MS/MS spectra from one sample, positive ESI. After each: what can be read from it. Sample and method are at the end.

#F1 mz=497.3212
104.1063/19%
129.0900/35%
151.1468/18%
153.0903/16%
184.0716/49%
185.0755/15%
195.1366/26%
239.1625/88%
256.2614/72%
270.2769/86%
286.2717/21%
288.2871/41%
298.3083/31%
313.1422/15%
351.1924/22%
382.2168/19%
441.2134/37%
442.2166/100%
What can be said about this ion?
Small ions: 151.1468 C11H19+, 129.0900 C7H13O2+, 104.1063 C5H14NO+. It comes off at 1355 s.

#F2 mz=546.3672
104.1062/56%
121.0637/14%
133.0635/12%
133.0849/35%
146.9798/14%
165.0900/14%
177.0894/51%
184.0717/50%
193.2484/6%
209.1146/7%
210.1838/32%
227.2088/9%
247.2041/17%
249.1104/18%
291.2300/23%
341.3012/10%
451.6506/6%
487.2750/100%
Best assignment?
Small ions: 133.0849 C6H13O3+, 121.0637 C8H9O+, 104.1062 C5H14NO+. It comes off at 1359 s.

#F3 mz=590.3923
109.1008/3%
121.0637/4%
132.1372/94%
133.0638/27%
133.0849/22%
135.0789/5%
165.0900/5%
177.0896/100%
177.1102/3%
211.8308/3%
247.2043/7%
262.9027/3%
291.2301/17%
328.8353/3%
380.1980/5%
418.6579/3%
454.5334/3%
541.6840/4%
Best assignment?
Small ions: 133.0849 C6H13O3+, 132.1372 C7H18NO+. It comes off at 1362 s.

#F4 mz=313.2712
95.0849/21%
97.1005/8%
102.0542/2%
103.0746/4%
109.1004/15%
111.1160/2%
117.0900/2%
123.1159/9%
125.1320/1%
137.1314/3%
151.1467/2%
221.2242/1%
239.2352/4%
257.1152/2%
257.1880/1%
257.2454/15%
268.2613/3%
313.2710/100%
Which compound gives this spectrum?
Probably MG 16:0, C19H38O4, as [M+H-H2O]+. It comes off at 1367 s.

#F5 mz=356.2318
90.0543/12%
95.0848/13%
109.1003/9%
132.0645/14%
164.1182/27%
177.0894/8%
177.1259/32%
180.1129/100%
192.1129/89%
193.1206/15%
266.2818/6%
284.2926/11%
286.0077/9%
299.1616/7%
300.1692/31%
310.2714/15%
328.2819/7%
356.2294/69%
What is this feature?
Neutral losses: C4H8 to 300.1692. Small ions: 132.0645 C5H10NO3+, 95.0848 C7H11+, 90.0543 C3H8NO2+. It comes off at 1387 s.

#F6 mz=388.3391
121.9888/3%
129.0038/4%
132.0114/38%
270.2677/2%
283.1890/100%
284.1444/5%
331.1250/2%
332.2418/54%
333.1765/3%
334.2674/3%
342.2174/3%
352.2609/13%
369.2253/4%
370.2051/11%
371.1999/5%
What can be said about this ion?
Composition C22H46NO4+; not identified further. This scan alone may not settle the call. Much of the strong signal is not assigned to this ion. It comes off at 1388 s.

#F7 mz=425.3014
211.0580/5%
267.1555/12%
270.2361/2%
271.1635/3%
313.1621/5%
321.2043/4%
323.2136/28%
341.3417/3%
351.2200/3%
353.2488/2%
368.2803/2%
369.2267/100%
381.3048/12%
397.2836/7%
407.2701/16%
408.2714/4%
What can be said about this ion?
Composition C28H41O3+; not identified further. This scan alone may not settle the call. Much of the strong signal is not assigned to this ion. It comes off at 1411 s.

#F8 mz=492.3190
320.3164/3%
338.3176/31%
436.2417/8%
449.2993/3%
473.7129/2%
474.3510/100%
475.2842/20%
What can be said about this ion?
Best ion formula, uncertain: C28H47NO4P+. This ion alone may not settle the call. Much of the strong signal is not assigned to this ion. It comes off at 1419 s.

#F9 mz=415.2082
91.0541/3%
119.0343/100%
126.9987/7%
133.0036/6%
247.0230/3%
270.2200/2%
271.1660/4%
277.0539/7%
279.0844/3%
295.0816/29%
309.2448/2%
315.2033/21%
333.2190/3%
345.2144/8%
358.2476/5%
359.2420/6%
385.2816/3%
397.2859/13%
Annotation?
Best ion formula, uncertain: C24H31O6+. This scan alone may not settle the call. It comes off at 1421 s.

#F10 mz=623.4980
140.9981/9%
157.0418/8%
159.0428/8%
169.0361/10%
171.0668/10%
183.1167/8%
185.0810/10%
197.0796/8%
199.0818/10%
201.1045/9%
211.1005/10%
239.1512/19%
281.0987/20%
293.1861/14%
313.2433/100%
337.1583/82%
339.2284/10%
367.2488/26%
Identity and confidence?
Composition C41H67O4+; not identified further. This scan alone may not settle the call. Much of the strong signal is not assigned to this ion. It comes off at 1439 s.

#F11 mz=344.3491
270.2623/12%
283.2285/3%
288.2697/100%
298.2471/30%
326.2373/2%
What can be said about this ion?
Composition C21H46NO2+; not identified further. This scan alone may not settle the call. Much of the strong signal is not assigned to this ion. It comes off at 1441 s.

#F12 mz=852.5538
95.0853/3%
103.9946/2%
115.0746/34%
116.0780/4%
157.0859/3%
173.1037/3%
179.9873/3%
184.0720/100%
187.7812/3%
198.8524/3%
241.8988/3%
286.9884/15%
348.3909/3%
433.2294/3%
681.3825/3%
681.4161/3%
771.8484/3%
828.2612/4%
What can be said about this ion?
Best ion formula, uncertain: C43H83NO13P+. This scan alone may not settle the call. It comes off at 1457 s.

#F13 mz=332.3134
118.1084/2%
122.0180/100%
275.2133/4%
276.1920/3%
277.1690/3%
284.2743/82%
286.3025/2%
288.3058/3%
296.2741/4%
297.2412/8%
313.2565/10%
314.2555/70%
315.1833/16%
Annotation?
Best ion formula, uncertain: C19H42NO3+. This scan alone may not settle the call. It comes off at 1474 s.

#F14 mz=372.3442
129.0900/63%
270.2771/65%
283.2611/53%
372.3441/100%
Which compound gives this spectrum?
Best ion formula, uncertain: C22H46NO3+. It comes off at 1477 s.

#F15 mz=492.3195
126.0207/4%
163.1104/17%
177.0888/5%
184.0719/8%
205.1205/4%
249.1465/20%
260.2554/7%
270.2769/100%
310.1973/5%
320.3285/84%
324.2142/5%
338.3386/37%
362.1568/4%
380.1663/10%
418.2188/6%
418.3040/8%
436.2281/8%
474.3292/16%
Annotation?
Best ion formula, uncertain: C28H47NO4P+. This ion alone may not settle the call. It comes off at 1488 s.

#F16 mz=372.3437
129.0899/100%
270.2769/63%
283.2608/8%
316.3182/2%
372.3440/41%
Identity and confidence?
Composition C22H46NO3+; not identified further. This scan alone may not settle the call. It comes off at 1553 s.

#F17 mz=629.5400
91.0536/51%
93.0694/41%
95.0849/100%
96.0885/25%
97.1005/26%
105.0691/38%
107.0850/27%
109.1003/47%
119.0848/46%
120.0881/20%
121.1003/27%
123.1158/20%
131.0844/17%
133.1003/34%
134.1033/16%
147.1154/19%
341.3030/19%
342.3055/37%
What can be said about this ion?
Candidate ion formulas, none certain: C36H73N2O6+ 0.36. Small ions: 109.1003 C8H13+, 95.0849 C7H11+, 91.0536 C7H7+. It comes off at 1568 s.

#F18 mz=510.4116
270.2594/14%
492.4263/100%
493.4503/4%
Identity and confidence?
Composition C30H56NO5+; not identified further. This scan alone may not settle the call. Much of the strong signal is not assigned to this ion. It comes off at 1570 s.

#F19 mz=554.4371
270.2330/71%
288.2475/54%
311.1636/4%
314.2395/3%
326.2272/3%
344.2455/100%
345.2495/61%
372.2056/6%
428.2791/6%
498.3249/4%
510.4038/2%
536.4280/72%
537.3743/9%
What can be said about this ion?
Best ion formula, uncertain: C32H60NO6+. This scan alone may not settle the call. It comes off at 1571 s.

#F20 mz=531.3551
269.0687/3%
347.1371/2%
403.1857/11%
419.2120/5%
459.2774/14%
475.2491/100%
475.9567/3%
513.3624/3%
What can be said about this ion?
Best ion formula, uncertain: C32H52O4P+. This scan alone may not settle the call. Much of the strong signal is not assigned to this ion. It comes off at 1707 s.

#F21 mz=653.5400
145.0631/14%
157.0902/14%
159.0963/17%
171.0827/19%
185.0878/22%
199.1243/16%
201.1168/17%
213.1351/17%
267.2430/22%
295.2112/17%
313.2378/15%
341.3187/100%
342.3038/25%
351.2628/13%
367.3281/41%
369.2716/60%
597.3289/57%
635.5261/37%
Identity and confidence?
Best ion formula, uncertain: C38H73N2O6+. It comes off at 1714 s.

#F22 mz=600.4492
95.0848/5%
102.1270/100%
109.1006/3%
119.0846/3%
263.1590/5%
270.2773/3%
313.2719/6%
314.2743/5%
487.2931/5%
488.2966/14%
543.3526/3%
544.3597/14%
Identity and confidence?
Small ions: 102.1270 C6H16N+, 95.0848 C7H11+. It comes off at 1714 s.

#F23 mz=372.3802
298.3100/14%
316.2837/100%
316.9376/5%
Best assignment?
Best ion formula, uncertain: C23H50NO2+. Much of the strong signal is not assigned to this ion. It comes off at 1716 s.

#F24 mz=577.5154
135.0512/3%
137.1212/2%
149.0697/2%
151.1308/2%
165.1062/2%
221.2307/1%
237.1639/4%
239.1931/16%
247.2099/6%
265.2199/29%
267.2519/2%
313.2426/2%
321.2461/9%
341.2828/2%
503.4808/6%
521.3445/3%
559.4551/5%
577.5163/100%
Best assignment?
Composition C37H69O4+; not identified further. This scan alone may not settle the call. It comes off at 1723 s.

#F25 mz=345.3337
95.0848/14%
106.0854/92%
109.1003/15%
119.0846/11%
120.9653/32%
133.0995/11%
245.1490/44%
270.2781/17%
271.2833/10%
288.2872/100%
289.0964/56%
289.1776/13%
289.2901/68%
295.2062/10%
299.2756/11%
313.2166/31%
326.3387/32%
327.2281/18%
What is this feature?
Best ion formula, uncertain: C21H45O3+. It comes off at 1724 s.

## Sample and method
Organism or sample type: Homo sapiens
Mass spectrometer: LTQ Orbitrap Velos
Preparation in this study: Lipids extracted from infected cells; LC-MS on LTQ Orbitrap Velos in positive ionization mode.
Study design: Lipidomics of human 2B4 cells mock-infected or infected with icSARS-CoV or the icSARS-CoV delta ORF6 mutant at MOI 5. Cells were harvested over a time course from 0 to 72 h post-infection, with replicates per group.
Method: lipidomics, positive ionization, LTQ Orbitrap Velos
Dose: MOI 5
Material: cells
Strain: 2B4
Time: 0 h post-infection
Treatment: icSARS-CoV delta ORF6 mutant infection
Project: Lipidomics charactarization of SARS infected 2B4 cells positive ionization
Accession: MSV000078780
